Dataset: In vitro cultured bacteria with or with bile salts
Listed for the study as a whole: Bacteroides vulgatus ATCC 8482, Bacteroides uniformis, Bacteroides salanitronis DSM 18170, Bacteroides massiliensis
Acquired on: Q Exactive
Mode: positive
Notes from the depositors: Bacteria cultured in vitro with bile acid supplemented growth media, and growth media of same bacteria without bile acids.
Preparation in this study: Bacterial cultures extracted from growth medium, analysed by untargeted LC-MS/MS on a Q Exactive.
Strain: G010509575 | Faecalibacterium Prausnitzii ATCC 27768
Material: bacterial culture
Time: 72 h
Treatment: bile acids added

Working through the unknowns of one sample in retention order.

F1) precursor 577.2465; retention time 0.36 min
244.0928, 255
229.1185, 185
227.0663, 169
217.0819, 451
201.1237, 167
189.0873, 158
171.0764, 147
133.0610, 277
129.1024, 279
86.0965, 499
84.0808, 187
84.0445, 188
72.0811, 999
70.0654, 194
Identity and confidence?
Ion C22H37N6O12+, likely [M+H]+ of C22H36N6O12; structure open.
Chance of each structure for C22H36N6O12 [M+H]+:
CC(C)C(NC(=O)C(CC(=O)O)NC(=O)C(N)C(C)O)C(=O)NC(CCC(=O)O)C(=O)NC(CC(N)=O)C(=O)O (in silico), p=0.10
other, p=0.90
Fragment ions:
70.0654 C4H8N+
72.0811 C4H10N+
84.0445 C4H6NO+
84.0808 C5H10N+
86.0965 C5H12N+
129.1024 C6H13N2O+
133.0610 C4H9N2O3+
171.0764 C7H11N2O3+
189.0873 C7H13N2O4+
201.1237 C9H17N2O3+
217.0819 C8H13N2O5+
227.0663 C9H11N2O5+
229.1185 C10H17N2O4+
244.0928 C9H14N3O5+

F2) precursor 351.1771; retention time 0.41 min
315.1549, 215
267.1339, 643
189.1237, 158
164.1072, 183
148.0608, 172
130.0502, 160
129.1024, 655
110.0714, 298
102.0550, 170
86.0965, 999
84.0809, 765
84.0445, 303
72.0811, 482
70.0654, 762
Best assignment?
Ion C14H27N2O8+, likely [M+H]+ of C14H26N2O8; structure open. A better scan would help confirm this.
Fragment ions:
70.0654 C4H8N+
72.0811 C4H10N+
84.0445 C4H6NO+
84.0809 C5H10N+
86.0965 C5H12N+
102.0550 C4H8NO2+
129.1024 C6H13N2O+
130.0502 C5H8NO3+
148.0608 C5H10NO4+
164.1072 C10H14NO+ loss of C4H13NO7
189.1237 C8H17N2O3+ loss of C6H10O5
267.1339 C13H19N2O4+ loss of CH8O4
315.1549 C14H23N2O6+ loss of 2 H2O

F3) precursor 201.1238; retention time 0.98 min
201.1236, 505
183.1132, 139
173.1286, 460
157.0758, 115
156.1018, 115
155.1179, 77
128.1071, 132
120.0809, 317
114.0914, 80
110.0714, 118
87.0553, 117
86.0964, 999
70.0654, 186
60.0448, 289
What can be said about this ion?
Ion C9H17N2O3+, likely [M+H]+ of C9H16N2O3; structure open.
Chance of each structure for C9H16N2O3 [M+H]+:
CC(C)CC1N=C(O)C(CO)N=C1O, p=0.16
other, p=0.84
Fragment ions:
60.0448 C2H6NO+ loss of C7H11NO2
70.0654 C4H8N+ loss of C5H9NO3
86.0964 C5H12N+ loss of C4H5NO3
87.0553 C3H7N2O+ loss of C6H10O2
114.0914 C6H12NO+ loss of C3H5NO2
120.0809 C8H10N+ loss of CH7NO3
128.1071 C7H14NO+ loss of C2H3NO2
155.1179 C8H15N2O+ loss of CH2O2
156.1018 C8H14NO2+ loss of CH3NO
173.1286 C8H17N2O2+ loss of CO
183.1132 C9H15N2O2+ loss of H2O
201.1236 precursor

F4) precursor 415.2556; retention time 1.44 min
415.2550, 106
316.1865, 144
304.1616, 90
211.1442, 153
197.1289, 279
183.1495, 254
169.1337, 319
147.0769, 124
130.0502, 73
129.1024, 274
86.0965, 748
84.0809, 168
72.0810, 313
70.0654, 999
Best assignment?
Ion C19H35N4O6+, likely [M+H]+ of C19H34N4O6; structure open. A better scan would help confirm this.
Chance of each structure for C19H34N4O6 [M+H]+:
CC(C)CC(NC(=O)C1CCCN1C(=O)C(N)C(C)C)C(=O)NC(CO)C(=O)O (in silico), p=0.07
CCC(C)C(NC(=O)C1CCCN1C(=O)C(N)C(C)C)C(=O)NC(CO)C(=O)O (in silico), p=0.05
other, p=0.88
Fragment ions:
70.0654 C4H8N+
72.0810 C4H10N+
84.0809 C5H10N+
86.0965 C5H12N+
129.1024 C6H13N2O+
130.0502 C5H8NO3+
147.0769 C5H11N2O3+
169.1337 C9H17N2O+
183.1495 C10H19N2O+
197.1289 C10H17N2O2+
211.1442 C11H19N2O2+
316.1865 C14H26N3O5+ loss of C5H9NO
415.2550 precursor

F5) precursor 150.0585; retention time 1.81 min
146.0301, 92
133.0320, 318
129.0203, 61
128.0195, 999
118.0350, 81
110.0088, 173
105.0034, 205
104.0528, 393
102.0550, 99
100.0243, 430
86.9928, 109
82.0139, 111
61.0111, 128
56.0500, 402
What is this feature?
Ion formula C5H12NO2S+; adduct and structure open. Some main peaks are unassigned, so the spectrum may be mixed.

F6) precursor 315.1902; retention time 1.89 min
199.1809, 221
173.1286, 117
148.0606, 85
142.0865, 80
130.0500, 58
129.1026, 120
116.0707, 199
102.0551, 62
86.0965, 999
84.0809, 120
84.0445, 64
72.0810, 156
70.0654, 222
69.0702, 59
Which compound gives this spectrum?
Formula candidates: C15H27N2O5+ 0.17. By mass alone: 173.1286 C8H17N2O2+, 148.0606 C5H10NO4+, 142.0865 C7H12NO2+, 130.0500 C5H8NO3+, 129.1026 C6H13N2O+, 116.0707 C5H10NO2+, 102.0551 C4H8NO2+, 86.0965 C5H12N+, 84.0809 C5H10N+, 84.0445 C4H6NO+, 72.0810 C4H10N+, 70.0654 C4H8N+, 69.0702 C5H9+. Often a marker: 86.0965 (leucine or isoleucine immonium), 70.0654 (proline immonium); isomers are possible.

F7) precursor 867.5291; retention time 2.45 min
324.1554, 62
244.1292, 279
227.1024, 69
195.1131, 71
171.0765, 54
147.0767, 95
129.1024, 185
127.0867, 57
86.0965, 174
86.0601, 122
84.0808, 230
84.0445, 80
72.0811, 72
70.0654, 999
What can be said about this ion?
By mass alone: 171.0765 C7H11N2O3+, 147.0767 C5H11N2O3+, 129.1024 C6H13N2O+, 127.0867 C6H11N2O+, 86.0965 C5H12N+, 86.0601 C4H8NO+, 84.0808 C5H10N+, 84.0445 C4H6NO+, 72.0811 C4H10N+, 70.0654 C4H8N+. Often a marker: 86.0965 (leucine or isoleucine immonium), 84.0808 (lysine or pipecolate immonium), 70.0654 (proline immonium); isomers are possible.

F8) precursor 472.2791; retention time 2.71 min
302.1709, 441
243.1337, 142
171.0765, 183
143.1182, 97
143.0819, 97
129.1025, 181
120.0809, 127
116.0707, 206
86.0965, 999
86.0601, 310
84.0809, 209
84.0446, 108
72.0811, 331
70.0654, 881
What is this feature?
Ion formula probably C21H38N5O7+.
Fragment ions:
70.0654 C4H8N+
72.0811 C4H10N+
84.0446 C4H6NO+
84.0809 C5H10N+
86.0601 C4H8NO+
86.0965 C5H12N+
116.0707 C5H10NO2+
120.0809 C8H10N+
129.1025 C6H13N2O+
143.0819 C6H11N2O2+
143.1182 C7H15N2O+
171.0765 C7H11N2O3+
243.1337 C11H19N2O4+
302.1709 C13H24N3O5+ loss of C8H14N2O2

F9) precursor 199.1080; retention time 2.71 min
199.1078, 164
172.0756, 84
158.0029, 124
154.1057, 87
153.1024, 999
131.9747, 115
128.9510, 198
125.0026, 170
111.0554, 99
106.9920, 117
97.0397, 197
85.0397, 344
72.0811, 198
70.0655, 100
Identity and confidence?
Ion C9H15N2O3+, likely [M+H]+ of C9H14N2O3; structure open.
Fragment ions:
70.0655 C4H8N+ loss of C5H7NO3
72.0811 C4H10N+ loss of C5H5NO3
85.0397 C3H5N2O+ loss of C6H10O2
97.0397 C4H5N2O+ loss of C5H10O2
111.0554 C5H7N2O+ loss of C4H8O2
153.1024 C8H13N2O+ loss of CH2O2
199.1078 precursor

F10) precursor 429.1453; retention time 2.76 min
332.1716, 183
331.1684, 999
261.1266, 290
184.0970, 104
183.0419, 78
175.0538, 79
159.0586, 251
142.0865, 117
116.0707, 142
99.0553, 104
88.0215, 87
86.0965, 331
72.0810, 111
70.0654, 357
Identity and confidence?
Ion formula probably C15H30N2O8PS+.
Chance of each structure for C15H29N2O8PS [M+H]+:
butanoyl-4'-phosphopantetheine, CCCC(=O)SCCNC(=O)CCNC(=O)C(O)C(C)(C)COP(=O)(O)O, p=0.23
other, p=0.77
Fragment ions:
70.0654 C4H8N+
72.0810 C4H10N+
86.0965 C5H12N+
88.0215 C3H6NS+
99.0553 C4H7N2O+
116.0707 C5H10NO2+
142.0865 C7H12NO2+
159.0586 C6H11N2OS+
183.0419 C5H12O5P+
184.0970 C9H14NO3+
261.1266 C11H21N2O3S+ loss of C4H9O5P
331.1684 C15H27N2O4S+ loss of H3PO4

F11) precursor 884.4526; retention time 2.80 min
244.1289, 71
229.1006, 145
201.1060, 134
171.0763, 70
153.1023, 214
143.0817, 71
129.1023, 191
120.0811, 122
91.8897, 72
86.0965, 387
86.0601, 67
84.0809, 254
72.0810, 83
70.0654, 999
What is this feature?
By mass alone: 171.0763 C7H11N2O3+, 153.1023 C8H13N2O+, 143.0817 C6H11N2O2+, 129.1023 C6H13N2O+, 120.0811 C8H10N+, 86.0965 C5H12N+, 86.0601 C4H8NO+, 84.0809 C5H10N+, 72.0810 C4H10N+, 70.0654 C4H8N+. Often a marker: 86.0965 (leucine or isoleucine immonium), 84.0809 (lysine or pipecolate immonium), 70.0654 (proline immonium); isomers are possible.

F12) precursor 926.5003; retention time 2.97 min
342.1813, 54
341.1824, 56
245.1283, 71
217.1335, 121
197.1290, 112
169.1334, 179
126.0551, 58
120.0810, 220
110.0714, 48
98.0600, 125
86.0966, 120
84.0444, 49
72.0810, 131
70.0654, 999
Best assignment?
[M+H]+ of C45H67N9O12; a weak lead is CCC(C)C(NC(=O)C(Cc1ccccc1)NC(=O)C1CCCN1C(=O)C1CCCN1C(=O)C(N)C(C)C)C(=O)NC(CCC(N)=O)C(=O)N1CCCC1C(=O)NC(CCC(=O)O)C(=O)O or something close to it.
Chance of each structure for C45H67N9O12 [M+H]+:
CCC(C)C(NC(=O)C(Cc1ccccc1)NC(=O)C1CCCN1C(=O)C1CCCN1C(=O)C(N)C(C)C)C(=O)NC(CCC(N)=O)C(=O)N1CCCC1C(=O)NC(CCC(=O)O)C(=O)O, p=0.15
CC(C)CC(NC(=O)C(Cc1ccccc1)NC(=O)C1CCCN1C(=O)C1CCCN1C(=O)C(N)C(C)C)C(=O)NC(CCC(N)=O)C(=O)N1CCCC1C(=O)NC(CCC(=O)O)C(=O)O (in silico), p=0.04
other, p=0.81
Fragment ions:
70.0654 C4H8N+
72.0810 C4H10N+
84.0444 C4H6NO+
86.0966 C5H12N+
98.0600 C5H8NO+
110.0714 C5H8N3+
120.0810 C8H10N+
126.0551 C6H8NO2+
169.1334 C9H17N2O+
197.1290 C10H17N2O2+
217.1335 C13H17N2O+
245.1283 C14H17N2O2+
342.1813 C19H24N3O3+

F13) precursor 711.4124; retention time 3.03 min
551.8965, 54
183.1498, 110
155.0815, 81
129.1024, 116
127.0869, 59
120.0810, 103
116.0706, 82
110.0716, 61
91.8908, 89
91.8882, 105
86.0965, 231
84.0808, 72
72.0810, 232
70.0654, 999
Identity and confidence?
By mass alone: 155.0815 C7H11N2O2+, 129.1024 C6H13N2O+, 127.0869 C6H11N2O+, 120.0810 C8H10N+, 116.0706 C5H10NO2+, 110.0716 C5H8N3+, 86.0965 C5H12N+, 84.0808 C5H10N+, 72.0810 C4H10N+, 70.0654 C4H8N+. Often a marker: 86.0965 (leucine or isoleucine immonium), 70.0654 (proline immonium); isomers are possible.

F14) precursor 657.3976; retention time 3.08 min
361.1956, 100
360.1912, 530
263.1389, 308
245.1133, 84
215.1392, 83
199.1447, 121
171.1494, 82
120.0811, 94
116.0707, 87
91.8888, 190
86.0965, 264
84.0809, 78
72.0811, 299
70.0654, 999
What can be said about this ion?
Likely CC(C)C(N)C(=O)NC(C(=O)NC(C(=O)N1CCCC1C(=O)N1CCCC1C(=O)NC(Cc1ccccc1)C(=O)O)C(C)C)C(C)C or a close isomer (C34H52N6O7, [M+H]+). Likely class: Polypeptides.
Chance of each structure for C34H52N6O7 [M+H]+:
CC(C)C(N)C(=O)NC(C(=O)NC(C(=O)N1CCCC1C(=O)N1CCCC1C(=O)NC(Cc1ccccc1)C(=O)O)C(C)C)C(C)C, p=0.72
other, p=0.28
Fragment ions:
70.0654 C4H8N+
72.0811 C4H10N+
84.0809 C5H10N+
86.0965 C5H12N+
116.0707 C5H10NO2+
120.0811 C8H10N+
171.1494 C9H19N2O+
199.1447 C10H19N2O2+
215.1392 C10H19N2O3+
245.1133 C10H17N2O5+
263.1389 C14H19N2O3+
360.1912 C19H26N3O4+

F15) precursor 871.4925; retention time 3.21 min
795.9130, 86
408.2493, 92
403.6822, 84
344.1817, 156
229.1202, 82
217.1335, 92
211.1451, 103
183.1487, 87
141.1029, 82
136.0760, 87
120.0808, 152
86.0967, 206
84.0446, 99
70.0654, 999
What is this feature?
By mass alone: 141.1029 C7H13N2O+, 136.0760 C8H10NO+, 120.0808 C8H10N+, 86.0967 C5H12N+, 84.0446 C4H6NO+, 70.0654 C4H8N+. Often a marker: 120.0808 (phenylalanine immonium), 86.0967 (leucine or isoleucine immonium), 70.0654 (proline immonium); isomers are possible.

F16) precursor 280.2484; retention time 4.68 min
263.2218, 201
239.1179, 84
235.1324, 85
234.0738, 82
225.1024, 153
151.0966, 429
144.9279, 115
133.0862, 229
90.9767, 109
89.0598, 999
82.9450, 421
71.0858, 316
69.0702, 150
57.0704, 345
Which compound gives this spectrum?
[M+NH4]+ of C14H30O4; best candidate, uncertain: 2-[2-(2-octoxyethoxy)ethoxy]ethanol, CCCCCCCCOCCOCCOCCO.
Chance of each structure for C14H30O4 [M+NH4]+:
2-[2-(2-octoxyethoxy)ethoxy]ethanol, CCCCCCCCOCCOCCOCCO, p=0.54
2-[2-[2-(2-ethylhexoxy)ethoxy]ethoxy]ethanol, CCCCC(CC)COCCOCCOCCO, p=0.03
other, p=0.43
Fragment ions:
57.0704 C4H9+
69.0702 C5H9+
71.0858 C5H11+
151.0966 C6H15O4+ loss of C8H19N
263.2218 C14H31O4+ loss of NH3

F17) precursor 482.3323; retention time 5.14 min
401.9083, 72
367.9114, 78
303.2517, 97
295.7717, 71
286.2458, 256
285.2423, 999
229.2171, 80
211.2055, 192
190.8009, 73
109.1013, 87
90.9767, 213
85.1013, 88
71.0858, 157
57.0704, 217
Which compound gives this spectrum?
By mass alone: 109.1013 C8H13+, 85.1013 C6H13+, 71.0858 C5H11+, 57.0704 C4H9+.

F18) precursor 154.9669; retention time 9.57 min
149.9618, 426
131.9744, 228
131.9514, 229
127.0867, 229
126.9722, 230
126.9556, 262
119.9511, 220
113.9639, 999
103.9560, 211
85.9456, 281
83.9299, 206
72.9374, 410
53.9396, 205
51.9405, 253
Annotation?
Reads as inorganic or metal-containing ion.

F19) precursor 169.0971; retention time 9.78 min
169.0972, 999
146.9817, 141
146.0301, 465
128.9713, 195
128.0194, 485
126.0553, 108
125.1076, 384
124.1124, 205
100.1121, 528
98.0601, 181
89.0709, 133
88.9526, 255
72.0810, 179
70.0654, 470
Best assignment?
Ion C8H13N2O2+, likely [M+H]+ of C8H12N2O2; structure open.
